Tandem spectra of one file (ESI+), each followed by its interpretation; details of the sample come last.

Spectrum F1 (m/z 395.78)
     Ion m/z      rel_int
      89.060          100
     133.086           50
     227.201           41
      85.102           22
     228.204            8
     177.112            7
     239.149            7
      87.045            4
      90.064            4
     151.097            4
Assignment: Fragments with one fitting formula: 89.060 C4H9O2+, 85.102 C6H13+. Often a marker: 89.060 (polyethylene glycol unit); isomers are possible. RT = 29.6 min

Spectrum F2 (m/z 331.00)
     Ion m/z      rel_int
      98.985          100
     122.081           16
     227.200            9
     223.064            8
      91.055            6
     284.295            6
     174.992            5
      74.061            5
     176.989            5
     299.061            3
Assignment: Fragments with one fitting formula: 122.081 C4H12NO3+, 91.055 C7H7+. RT = 29.6 min

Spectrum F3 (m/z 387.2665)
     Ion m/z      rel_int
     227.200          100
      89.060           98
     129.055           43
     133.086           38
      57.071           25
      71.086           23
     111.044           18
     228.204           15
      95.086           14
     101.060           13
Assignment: Fragments with one fitting formula: 111.044 C6H7O2+, 101.060 C5H9O2+, 95.086 C7H11+, 89.060 C4H9O2+, 71.086 C5H11+, 57.071 C4H9+. Often a marker: 89.060 (polyethylene glycol unit); isomers are possible. RT = 29.7 min

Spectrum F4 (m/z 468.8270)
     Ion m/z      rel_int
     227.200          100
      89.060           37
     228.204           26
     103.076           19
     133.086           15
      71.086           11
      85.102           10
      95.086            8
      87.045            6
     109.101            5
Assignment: Fragments with one fitting formula: 109.101 C8H13+, 103.076 C5H11O2+, 95.086 C7H11+, 89.060 C4H9O2+, 87.045 C4H7O2+, 85.102 C6H13+, 71.086 C5H11+. Often a marker: 89.060 (polyethylene glycol unit); isomers are possible. RT = 29.7 min

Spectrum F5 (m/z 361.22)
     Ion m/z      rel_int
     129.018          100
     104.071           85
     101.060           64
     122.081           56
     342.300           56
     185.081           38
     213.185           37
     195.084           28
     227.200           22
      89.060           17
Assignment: Fragments with one fitting formula: 122.081 C4H12NO3+, 104.071 C4H10NO2+, 101.060 C5H9O2+, 89.060 C4H9O2+. Often a marker: 89.060 (polyethylene glycol unit); isomers are possible. RT = 29.7 min

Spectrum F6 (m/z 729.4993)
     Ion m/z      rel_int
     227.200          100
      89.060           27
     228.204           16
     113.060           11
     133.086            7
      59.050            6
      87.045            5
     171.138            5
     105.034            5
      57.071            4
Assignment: Fragments with one fitting formula: 113.060 C6H9O2+, 89.060 C4H9O2+, 87.045 C4H7O2+, 59.050 C3H7O+. Often a marker: 89.060 (polyethylene glycol unit); isomers are possible. RT = 29.7 min

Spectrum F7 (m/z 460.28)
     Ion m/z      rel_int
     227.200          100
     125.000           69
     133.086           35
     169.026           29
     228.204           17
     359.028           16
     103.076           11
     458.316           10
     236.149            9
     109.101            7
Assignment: Fragments with one fitting formula: 109.101 C8H13+, 103.076 C5H11O2+. RT = 29.7 min

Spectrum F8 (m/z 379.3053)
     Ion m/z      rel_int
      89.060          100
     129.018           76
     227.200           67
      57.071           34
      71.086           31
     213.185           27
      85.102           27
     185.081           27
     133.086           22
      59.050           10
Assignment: Fragments with one fitting formula: 89.060 C4H9O2+, 85.102 C6H13+, 71.086 C5H11+, 59.050 C3H7O+, 57.071 C4H9+. Often a marker: 89.060 (polyethylene glycol unit); isomers are possible. RT = 29.7 min

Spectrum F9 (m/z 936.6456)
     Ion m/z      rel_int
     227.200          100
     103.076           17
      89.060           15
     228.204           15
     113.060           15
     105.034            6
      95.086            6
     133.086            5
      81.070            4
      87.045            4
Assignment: Fragments with one fitting formula: 113.060 C6H9O2+, 103.076 C5H11O2+, 95.086 C7H11+, 89.060 C4H9O2+. RT = 29.7 min

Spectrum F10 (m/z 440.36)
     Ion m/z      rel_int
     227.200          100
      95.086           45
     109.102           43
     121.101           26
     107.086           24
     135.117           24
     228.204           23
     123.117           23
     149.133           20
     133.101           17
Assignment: Fragments with one fitting formula: 149.133 C11H17+, 135.117 C10H15+, 123.117 C9H15+, 121.101 C9H13+, 109.102 C8H13+, 107.086 C8H11+, 95.086 C7H11+. RT = 29.8 min

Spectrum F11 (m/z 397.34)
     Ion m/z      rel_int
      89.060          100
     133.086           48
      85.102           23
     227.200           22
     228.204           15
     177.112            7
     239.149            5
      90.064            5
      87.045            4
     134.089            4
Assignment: Fragments with one fitting formula: 89.060 C4H9O2+, 85.102 C6H13+. Often a marker: 89.060 (polyethylene glycol unit); isomers are possible. RT = 29.8 min

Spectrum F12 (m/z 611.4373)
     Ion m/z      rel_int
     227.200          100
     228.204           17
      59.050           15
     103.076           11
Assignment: Fragments with one fitting formula: 103.076 C5H11O2+, 59.050 C3H7O+. RT = 29.8 min

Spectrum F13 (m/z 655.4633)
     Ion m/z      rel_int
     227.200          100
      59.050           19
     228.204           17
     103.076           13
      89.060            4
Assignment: Fragments with one fitting formula: 103.076 C5H11O2+, 59.050 C3H7O+. RT = 29.8 min

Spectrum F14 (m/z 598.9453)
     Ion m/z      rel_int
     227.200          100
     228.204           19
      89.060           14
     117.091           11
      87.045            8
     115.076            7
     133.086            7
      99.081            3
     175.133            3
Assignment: Fragments with one fitting formula: 117.091 C6H13O2+, 115.076 C6H11O2+, 89.060 C4H9O2+, 87.045 C4H7O2+. RT = 29.8 min

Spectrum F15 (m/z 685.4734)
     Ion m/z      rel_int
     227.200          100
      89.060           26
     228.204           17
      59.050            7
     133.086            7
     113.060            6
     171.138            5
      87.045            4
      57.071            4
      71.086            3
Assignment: Fragments with one fitting formula: 113.060 C6H9O2+, 89.060 C4H9O2+, 59.050 C3H7O+. Often a marker: 89.060 (polyethylene glycol unit); isomers are possible. RT = 29.8 min

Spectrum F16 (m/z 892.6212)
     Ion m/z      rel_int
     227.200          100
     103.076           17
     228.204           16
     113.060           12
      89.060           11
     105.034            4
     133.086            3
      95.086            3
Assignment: Fragments with one fitting formula: 113.060 C6H9O2+, 103.076 C5H11O2+, 89.060 C4H9O2+. RT = 29.8 min

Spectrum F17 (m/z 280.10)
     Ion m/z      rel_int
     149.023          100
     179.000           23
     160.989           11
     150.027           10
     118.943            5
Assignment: No annotation. RT = 29.8 min

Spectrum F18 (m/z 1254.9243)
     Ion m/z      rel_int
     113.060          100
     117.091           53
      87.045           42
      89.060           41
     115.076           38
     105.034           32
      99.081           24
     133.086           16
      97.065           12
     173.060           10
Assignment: Fragments with one fitting formula: 117.091 C6H13O2+, 115.076 C6H11O2+, 113.060 C6H9O2+, 99.081 C6H11O+, 97.065 C6H9O+, 89.060 C4H9O2+, 87.045 C4H7O2+. Often a marker: 89.060 (polyethylene glycol unit); isomers are possible. RT = 29.8 min

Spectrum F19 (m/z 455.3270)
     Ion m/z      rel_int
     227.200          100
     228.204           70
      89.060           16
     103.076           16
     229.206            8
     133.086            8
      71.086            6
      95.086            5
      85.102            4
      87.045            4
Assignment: Fragments with one fitting formula: 103.076 C5H11O2+, 89.060 C4H9O2+, 71.086 C5H11+. Often a marker: 89.060 (polyethylene glycol unit); isomers are possible. RT = 29.9 min

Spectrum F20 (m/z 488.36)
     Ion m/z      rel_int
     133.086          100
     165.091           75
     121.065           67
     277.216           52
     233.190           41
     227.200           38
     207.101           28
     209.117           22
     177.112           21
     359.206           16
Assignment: Unassigned. RT = 29.9 min

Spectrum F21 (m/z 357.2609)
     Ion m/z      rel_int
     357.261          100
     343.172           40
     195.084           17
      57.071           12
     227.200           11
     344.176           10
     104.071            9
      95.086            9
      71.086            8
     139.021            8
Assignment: Fragments with one fitting formula: 104.071 C4H10NO2+, 95.086 C7H11+, 71.086 C5H11+, 57.071 C4H9+. RT = 29.9 min

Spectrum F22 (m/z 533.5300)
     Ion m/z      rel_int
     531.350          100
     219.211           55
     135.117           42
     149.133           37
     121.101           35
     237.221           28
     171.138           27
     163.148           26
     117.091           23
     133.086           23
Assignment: Fragments with one fitting formula: 163.148 C12H19+, 149.133 C11H17+, 135.117 C10H15+, 121.101 C9H13+, 117.091 C6H13O2+. RT = 29.9 min

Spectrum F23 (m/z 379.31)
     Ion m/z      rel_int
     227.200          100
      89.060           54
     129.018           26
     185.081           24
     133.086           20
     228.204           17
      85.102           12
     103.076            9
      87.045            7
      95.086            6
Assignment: Fragments with one fitting formula: 103.076 C5H11O2+, 95.086 C7H11+, 89.060 C4H9O2+, 87.045 C4H7O2+, 85.102 C6H13+. Often a marker: 89.060 (polyethylene glycol unit); isomers are possible. RT = 29.9 min

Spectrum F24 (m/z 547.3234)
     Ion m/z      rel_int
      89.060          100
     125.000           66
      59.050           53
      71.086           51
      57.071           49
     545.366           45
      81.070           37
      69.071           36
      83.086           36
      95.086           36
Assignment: Fragments with one fitting formula: 95.086 C7H11+, 89.060 C4H9O2+, 83.086 C6H11+, 81.070 C6H9+, 71.086 C5H11+, 69.071 C5H9+, 59.050 C3H7O+, 57.071 C4H9+. Often a marker: 89.060 (polyethylene glycol unit); isomers are possible. RT = 29.9 min

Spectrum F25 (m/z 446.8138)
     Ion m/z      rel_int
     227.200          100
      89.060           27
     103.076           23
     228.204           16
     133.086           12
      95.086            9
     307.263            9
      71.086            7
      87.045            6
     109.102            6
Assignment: Fragments with one fitting formula: 109.102 C8H13+, 103.076 C5H11O2+, 95.086 C7H11+, 89.060 C4H9O2+, 87.045 C4H7O2+, 71.086 C5H11+. Often a marker: 89.060 (polyethylene glycol unit); isomers are possible. RT = 29.9 min

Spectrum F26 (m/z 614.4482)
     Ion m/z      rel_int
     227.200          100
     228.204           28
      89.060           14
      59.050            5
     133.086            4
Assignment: Fragments with one fitting formula: 89.060 C4H9O2+, 59.050 C3H7O+. RT = 30.0 min

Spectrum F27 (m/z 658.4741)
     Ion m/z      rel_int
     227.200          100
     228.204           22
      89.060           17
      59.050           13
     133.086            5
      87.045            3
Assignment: Fragments with one fitting formula: 89.060 C4H9O2+, 59.050 C3H7O+. Often a marker: 89.060 (polyethylene glycol unit); isomers are possible. RT = 30.0 min

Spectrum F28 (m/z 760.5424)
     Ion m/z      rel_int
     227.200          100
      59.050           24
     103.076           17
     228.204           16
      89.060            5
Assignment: Fragments with one fitting formula: 103.076 C5H11O2+, 59.050 C3H7O+. RT = 30.0 min

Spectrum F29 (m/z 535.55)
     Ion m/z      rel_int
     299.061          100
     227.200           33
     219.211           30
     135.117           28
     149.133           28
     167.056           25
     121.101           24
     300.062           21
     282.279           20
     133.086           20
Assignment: Fragments with one fitting formula: 149.133 C11H17+, 135.117 C10H15+, 121.101 C9H13+. RT = 30.0 min

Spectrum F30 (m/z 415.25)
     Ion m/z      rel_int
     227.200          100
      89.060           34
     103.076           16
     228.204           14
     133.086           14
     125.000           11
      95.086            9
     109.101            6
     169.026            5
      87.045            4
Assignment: Fragments with one fitting formula: 109.101 C8H13+, 103.076 C5H11O2+, 95.086 C7H11+, 89.060 C4H9O2+. Often a marker: 89.060 (polyethylene glycol unit); isomers are possible. RT = 30.0 min

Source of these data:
Source: Theonella swinhoei
Mass spectrometer: Q Exactive
Preparation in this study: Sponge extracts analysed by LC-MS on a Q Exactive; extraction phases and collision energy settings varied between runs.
Study: Theonella swinhoei (white chemotype)
